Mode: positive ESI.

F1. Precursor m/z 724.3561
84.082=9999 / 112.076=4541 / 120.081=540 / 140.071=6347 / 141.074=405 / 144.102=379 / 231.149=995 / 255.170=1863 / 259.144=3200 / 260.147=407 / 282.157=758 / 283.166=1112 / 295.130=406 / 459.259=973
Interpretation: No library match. No confident formula. Fragments with one fitting formula: 140.071 C7H10NO2+, 120.081 C8H10N+, 112.076 C6H10NO+, 84.082 C5H10N+. Often a marker: 84.082 (lysine or pipecolate immonium); isomers are possible. RT 334 s.

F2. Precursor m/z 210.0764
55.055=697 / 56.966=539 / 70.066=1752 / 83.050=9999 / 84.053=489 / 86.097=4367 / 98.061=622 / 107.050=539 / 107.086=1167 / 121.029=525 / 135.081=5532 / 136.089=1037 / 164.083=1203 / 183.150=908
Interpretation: C10H12NO4+; most likely C10H11NO4 as [M+H]+. No structure assigned. (p = 0.73). RT 337 s.
Annotated peaks: m/z 70.066 C4H8N+; m/z 83.050 C5H7O+; m/z 98.061 C5H8NO+; m/z 107.050 C7H7O+; m/z 107.086 C8H11+; m/z 121.029 C7H5O2+ loss of C3H7NO2; m/z 135.081 C9H11O+ loss of CHNO3; m/z 136.089 C9H12O+•

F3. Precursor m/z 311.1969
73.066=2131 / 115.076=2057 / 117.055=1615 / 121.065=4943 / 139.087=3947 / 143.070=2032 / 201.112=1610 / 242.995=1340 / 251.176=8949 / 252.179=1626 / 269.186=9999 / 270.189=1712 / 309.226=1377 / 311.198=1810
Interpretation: Ion formula probably C16H27N2O4+. The call may need more than this one scan. (p = 0.59). RT 337 s.
Annotated peaks: m/z 73.066 C4H9O+; m/z 115.076 C6H11O2+; m/z 117.055 C5H9O3+; m/z 121.065 C8H9O+; m/z 139.087 C7H11N2O+; m/z 201.112 C10H17O4+; m/z 251.176 C14H23N2O2+ loss of C2H4O2; m/z 269.186 C14H25N2O3+ loss of C2H2O; m/z 311.198 precursor

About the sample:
Organism or sample type: Fusarium fujikuroi
Mass spectrometer: Q Exactive
Material: culture extract
Medium: high-nitrogen ICI medium (60 mM NH4NO3)
Treatment: unconditioned medium control
Project: Fusarium
